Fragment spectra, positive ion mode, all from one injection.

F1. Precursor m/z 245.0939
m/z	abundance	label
147.110	14.7
181.014	7.5
181.095	100.0	C9H13N2O2+ loss of CH4OS
229.122	12.6
Annotation?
Ion C10H17N2O3S+, likely [M+H]+ of C10H16N2O3S; structure open. This scan alone may not settle the call. Retention 0.8 min.

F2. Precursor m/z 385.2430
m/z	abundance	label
101.068	8.3
215.137	82.1	C10H19N2O3+ loss of C8H14N2O2
216.145	14.7
217.115	18.8
266.117	9.3
272.157	13.9	C12H22N3O4+ loss of C6H11NO
296.162	8.6
314.169	8.5	C14H24N3O5+ loss of C4H9N
363.177	8.6
385.243	100.0	precursor
What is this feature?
Ion C18H33N4O5+, likely [M+H]+ of C18H32N4O5; structure open. Class: Polypeptides. This scan alone may not settle the call. Retention 2.4 min.
Possible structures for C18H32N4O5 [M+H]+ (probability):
  CCC(C)C(N)C(=O)NCC(=O)N1CCCC1C(=O)NC(C(=O)O)C(C)C (in silico): 6%
  CC(C)CC(N)C(=O)NCC(=O)N1CCCC1C(=O)NC(C(=O)O)C(C)C (in silico): 6%
  not listed: 88%

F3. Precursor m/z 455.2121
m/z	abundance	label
215.033	14.9
215.136	100.0	C10H19N2O3+
219.097	22.4	C8H15N2O5+
302.175	24.0	C18H24NO3+ loss of C2H7N3O5
314.162	29.2
321.030	8.1
338.119	24.4	C16H20NO7+ loss of C4H11N3O
393.302	14.9
414.267	13.0
455.217	17.9	precursor
What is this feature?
Ion formula C20H31N4O8+; adduct and structure open. This scan alone may not settle the call. Retention 2.2 min.
Possible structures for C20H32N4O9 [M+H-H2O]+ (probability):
  CC(C)C(NC(=O)C1CCCN1C(=O)C(CCC(=O)O)NC(=O)C(N)CCC(=O)O)C(=O)O (in silico): 17%
  not listed: 83%

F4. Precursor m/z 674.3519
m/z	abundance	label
233.127	11.7	C13H17N2O2+
241.128	4.7
244.128	100.0
268.163	8.1
407.152	4.6
428.205	4.2
458.279	5.2
504.192	4.4	C24H30N3O9+ loss of C8H18N4
504.245	25.0
674.357	34.2
Annotation?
Ion C32H48N7O9+, likely [M+H]+ of C32H47N7O9; structure open. This scan alone may not settle the call. Retention 2.4 min.
Possible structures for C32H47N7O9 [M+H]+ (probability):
  CC(N)C(=O)NC(C(=O)N1CCCC1C(=O)NC(Cc1ccc(O)cc1)C(=O)N1CCCC1C(=O)NC(CCC(N)=O)C(=O)O)C(C)C: 25%
  not listed: 75%

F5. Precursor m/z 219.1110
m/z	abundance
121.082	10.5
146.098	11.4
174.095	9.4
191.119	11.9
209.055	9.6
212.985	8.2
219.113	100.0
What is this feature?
[M+H]+ of C12H14N2O2; best candidate, uncertain: Rogletimide, CCC1(c2ccncc2)CCC(=O)NC1=O. Retention 2.3 min.

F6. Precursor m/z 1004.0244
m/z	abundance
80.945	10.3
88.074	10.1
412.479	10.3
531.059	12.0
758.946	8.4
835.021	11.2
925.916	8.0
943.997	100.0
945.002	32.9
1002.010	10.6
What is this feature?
Neutral losses: C2H4O2 to 943.997. Low-mass fragments fit 88.074 C4H10NO+. Retention 1.4 min.

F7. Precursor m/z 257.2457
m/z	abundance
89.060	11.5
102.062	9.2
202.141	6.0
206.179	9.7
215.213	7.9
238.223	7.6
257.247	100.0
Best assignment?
Best ion formula, uncertain: C16H33O2+. Retention 1.4 min.

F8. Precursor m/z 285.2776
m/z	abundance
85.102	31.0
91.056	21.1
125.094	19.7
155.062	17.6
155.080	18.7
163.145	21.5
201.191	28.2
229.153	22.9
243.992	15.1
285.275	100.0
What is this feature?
Best ion formula, uncertain: C18H37O2+. This scan alone may not settle the call. Retention 1.7 min.

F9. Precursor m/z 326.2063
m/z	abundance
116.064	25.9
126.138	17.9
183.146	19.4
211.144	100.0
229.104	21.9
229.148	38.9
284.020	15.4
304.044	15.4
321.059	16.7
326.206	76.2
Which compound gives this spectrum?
Best ion formula, uncertain: C16H28N3O4+. This scan alone may not settle the call. Retention 2.1 min.

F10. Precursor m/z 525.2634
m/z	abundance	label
147.075	8.8	C5H11N2O3+
162.111	9.3	C7H16NO3+
189.061	7.9	C5H9N4O4+
211.140	9.6	C6H19N4O4+
227.115	9.1
244.128	100.0	C10H18N3O4+
245.131	8.5
319.048	8.2
331.155	10.9
507.997	7.9
What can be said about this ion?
Ion C23H37N6O8+, likely [M+H]+ of C23H36N6O8; structure open. Class: Polypeptides. This scan alone may not settle the call. Retention 2.4 min.

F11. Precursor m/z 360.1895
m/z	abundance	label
98.060	3.6	C5H8NO+
116.070	9.3	C5H10NO2+
217.130	40.7
218.136	6.1
245.127	84.4	C14H17N2O2+ loss of C5H9NO2
246.130	22.1
247.128	2.3
263.137	34.7	C14H19N2O3+ loss of C5H7NO
264.139	2.2
360.190	100.0	precursor
What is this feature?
Likely Pro-Phe-Pro, O=C(NC(Cc1ccccc1)C(=O)N1CCCC1C(=O)O)C1CCCN1 or a close isomer (C19H25N3O4, [M+H]+). Class: Polypeptides. Retention 2.4 min.
Possible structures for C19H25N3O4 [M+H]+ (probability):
  Pro-Phe-Pro, O=C(NC(Cc1ccccc1)C(=O)N1CCCC1C(=O)O)C1CCCN1: 70%
  Phe-Pro-Pro, NC(Cc1ccccc1)C(=O)N1CCCC1C(=O)N1CCCC1C(=O)O: 8%
  not listed: 22%

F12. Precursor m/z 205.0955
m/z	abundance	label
118.064	2.4
144.077	1.6
146.058	10.0	C9H8NO+ loss of C2H5NO
147.052	1.0
159.089	2.1
170.056	1.7
188.069	100.0	C11H10NO2+ loss of NH3
189.071	11.2
205.095	25.7	precursor
Annotation?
[M+H]+ of C11H12N2O2, probably Tryptophan, NC(Cc1c[nH]c2ccccc12)C(=O)O. Class: Indoles and derivatives. Retention 1.3 min.
Possible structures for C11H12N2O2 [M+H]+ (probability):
  Tryptophan, NC(Cc1c[nH]c2ccccc12)C(=O)O: 78%
  not listed: 22%

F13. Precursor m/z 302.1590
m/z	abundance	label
84.046	57.7	C4H6NO+
101.070	45.6
102.054	33.9	C4H8NO2+
130.048	50.4	C5H8NO3+ loss of C9H16O3
136.077	59.4	C8H10NO+ loss of C6H14O5
169.128	30.5
197.127	45.0
233.127	73.6
244.129	100.0
261.119	43.7
What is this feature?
Best ion formula, uncertain: C14H24NO6+. This scan alone may not settle the call. Retention 2.2 min.

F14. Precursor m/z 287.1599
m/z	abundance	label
112.086	15.4
116.069	100.0	C5H10NO2+ loss of C8H13NO3
142.093	8.0
151.149	7.3	C11H19+ loss of C2H4N2O5
157.094	7.3
186.133	10.0
197.099	19.8
214.130	42.1
228.117	9.3
287.160	7.5	precursor
Best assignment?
Ion C13H23N2O5+, likely [M+H]+ of C13H22N2O5; structure open. This scan alone may not settle the call. Retention 2.4 min.

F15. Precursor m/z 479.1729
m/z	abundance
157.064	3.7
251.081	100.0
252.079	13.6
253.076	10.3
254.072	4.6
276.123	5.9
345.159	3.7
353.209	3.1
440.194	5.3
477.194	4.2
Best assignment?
Best ion formula, uncertain: C20H32N4NaO4S2+. Retention 2.3 min.

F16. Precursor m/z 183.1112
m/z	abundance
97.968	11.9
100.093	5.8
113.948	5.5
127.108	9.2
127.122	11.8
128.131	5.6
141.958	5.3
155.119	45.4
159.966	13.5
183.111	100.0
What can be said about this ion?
Ion formula C9H15N2O2+; adduct and structure open. This scan alone may not settle the call. Retention 2.3 min.

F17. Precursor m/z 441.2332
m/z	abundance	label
116.071	22.8	C5H10NO2+
169.131	48.9	C9H17N2O+
197.114	19.5	C6H17N2O5+
201.119	27.7
227.074	18.2
227.104	46.3
229.130	17.9
245.112	30.0	C10H17N2O5+ loss of C10H16N2O2
326.163	30.3
441.232	100.0	precursor
Best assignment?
Ion C20H33N4O7+, likely [M+H]+ of C20H32N4O7; structure open. This scan alone may not settle the call. Retention 1.8 min.

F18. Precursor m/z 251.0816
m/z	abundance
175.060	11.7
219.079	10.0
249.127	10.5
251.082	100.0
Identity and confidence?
Ion formula C10H16N2NaO2S+; adduct and structure open. Another ion of the same compound would help confirm this. Retention 2.1 min.

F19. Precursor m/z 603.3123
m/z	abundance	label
147.073	4.2
197.126	13.8
227.099	9.9	C5H15N4O6+
233.127	7.0	C13H17N2O2+
244.128	85.2	C10H18N3O4+
245.134	9.7
360.188	8.5
407.195	4.4
504.244	4.2	C24H34N5O7+ loss of C5H9NO
603.314	100.0	precursor
What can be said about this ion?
Likely CC(C)C(N)C(=O)N1CCCC1C(=O)NC(Cc1ccc(O)cc1)C(=O)N1CCCC1C(=O)NC(CCC(N)=O)C(=O)O or a close isomer (C29H42N6O8, [M+H]+). Retention 2.2 min.
Possible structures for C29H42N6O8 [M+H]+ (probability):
  CC(C)C(N)C(=O)N1CCCC1C(=O)NC(Cc1ccc(O)cc1)C(=O)N1CCCC1C(=O)NC(CCC(N)=O)C(=O)O: 75%
  not listed: 25%

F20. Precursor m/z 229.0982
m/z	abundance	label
97.993	3.7
153.953	3.8
181.052	3.5
181.097	100.0	C9H13N2O2+ loss of CH4S
182.100	10.2
197.158	4.2
200.177	4.5
204.968	3.7
207.055	4.9
229.098	42.1	precursor
What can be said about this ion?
Ion C10H17N2O2S+, likely [M+H]+ of C10H16N2O2S; structure open. This scan alone may not settle the call. Retention 2.1 min.
Possible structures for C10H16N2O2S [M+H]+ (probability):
  cyclo(methionylpropyl), CSCCC1NC(=O)C2CCCN2C1=O: 26%
  not listed: 74%

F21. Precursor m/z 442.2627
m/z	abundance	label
169.133	33.1	C9H17N2O+
198.128	19.7	C14H16N+
213.072	11.4	C17H9+
230.075	12.9	C8H12N3O5+
230.112	100.0	C9H16N3O4+
231.119	26.7
237.007	18.2
244.132	13.8
326.161	9.7
394.882	9.7
What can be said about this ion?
Ion C20H36N5O6+, likely [M+H]+ of C20H35N5O6; structure open. This scan alone may not settle the call. Retention 1.7 min.
Possible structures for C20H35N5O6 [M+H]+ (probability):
  CCC(C)C(N)C(=O)NC(C(=O)N1CCCC1C(=O)NC(CC(N)=O)C(=O)O)C(C)C (in silico): 8%
  CC(C)CC(N)C(=O)NC(C(=O)N1CCCC1C(=O)NC(CC(N)=O)C(=O)O)C(C)C (in silico): 4%
  not listed: 88%

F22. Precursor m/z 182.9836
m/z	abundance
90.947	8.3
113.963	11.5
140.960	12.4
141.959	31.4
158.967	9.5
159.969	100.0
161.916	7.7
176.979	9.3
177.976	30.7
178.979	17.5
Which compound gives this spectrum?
Reads as inorganic or metal-containing ion. Retention 0.8 min.

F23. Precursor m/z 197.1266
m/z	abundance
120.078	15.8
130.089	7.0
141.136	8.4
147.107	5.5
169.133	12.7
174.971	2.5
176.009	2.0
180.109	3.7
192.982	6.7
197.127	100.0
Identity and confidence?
Best ion formula, uncertain: C10H17N2O2+. This scan alone may not settle the call. Retention 1.7 min.

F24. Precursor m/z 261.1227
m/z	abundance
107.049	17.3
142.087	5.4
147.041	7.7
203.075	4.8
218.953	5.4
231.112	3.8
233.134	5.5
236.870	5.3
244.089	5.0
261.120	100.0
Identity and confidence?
Ion C14H17N2O3+, likely [M+H]+ of C14H16N2O3; structure open. Retention 1.0 min.

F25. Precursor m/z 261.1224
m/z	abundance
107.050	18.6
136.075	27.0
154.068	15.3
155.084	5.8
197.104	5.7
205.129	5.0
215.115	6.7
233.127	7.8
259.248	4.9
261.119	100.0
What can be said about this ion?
Neutral losses: CO to 233.127, CH2O2 to 215.115, CH2O2 + H2O to 197.104. Retention 1.7 min.

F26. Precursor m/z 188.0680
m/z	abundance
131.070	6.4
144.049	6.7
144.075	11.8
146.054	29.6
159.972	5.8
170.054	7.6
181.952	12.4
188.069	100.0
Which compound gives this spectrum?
Ion formula C11H10NO2+; adduct and structure open. This scan alone may not settle the call. Retention 0.8 min.

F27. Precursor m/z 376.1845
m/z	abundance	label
233.130	81.1
260.135	22.5
261.126	100.0
262.120	20.3
263.118	25.6	C17H15N2O+ loss of C2H11NO4
279.127	34.8
280.127	24.2	C13H18N3O4+ loss of C6H8O
295.200	15.0
335.061	18.5
376.184	73.1	precursor
Best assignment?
[M+H]+ of C19H25N3O5; a weak lead is Pro-Tyr-Pro, O=C(NC(Cc1ccc(O)cc1)C(=O)N1CCCC1C(=O)O)C1CCCN1 or something close to it. This scan alone may not settle the call. Retention 1.9 min.
Possible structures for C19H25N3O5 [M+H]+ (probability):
  Pro-Tyr-Pro, O=C(NC(Cc1ccc(O)cc1)C(=O)N1CCCC1C(=O)O)C1CCCN1: 69%
  not listed: 31%

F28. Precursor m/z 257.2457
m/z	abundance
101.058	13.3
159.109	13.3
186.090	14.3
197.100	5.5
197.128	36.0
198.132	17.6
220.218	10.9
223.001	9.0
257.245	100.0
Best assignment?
Best ion formula, uncertain: C16H33O2+. This scan alone may not settle the call. Retention 2.0 min.

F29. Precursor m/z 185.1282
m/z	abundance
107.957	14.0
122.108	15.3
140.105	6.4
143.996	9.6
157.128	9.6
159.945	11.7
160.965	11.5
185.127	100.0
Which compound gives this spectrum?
Best ion formula, uncertain: C9H17N2O2+. This scan alone may not settle the call. Retention 2.2 min.

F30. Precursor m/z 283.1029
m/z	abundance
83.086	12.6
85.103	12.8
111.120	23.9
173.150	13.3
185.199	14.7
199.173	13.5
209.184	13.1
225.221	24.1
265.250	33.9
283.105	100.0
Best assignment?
Ion formula C14H16N2NaO3+; adduct and structure open. Another ion of the same compound would help confirm this. Much of the strong signal is not assigned to this ion. Retention 1.7 min.

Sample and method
Organism or sample type: Staphylococcus aureus
MS platform: maXis
Clinical group: atopic dermatitis
Extract: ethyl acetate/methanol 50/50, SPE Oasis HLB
Material: bacterial isolate extract
Study: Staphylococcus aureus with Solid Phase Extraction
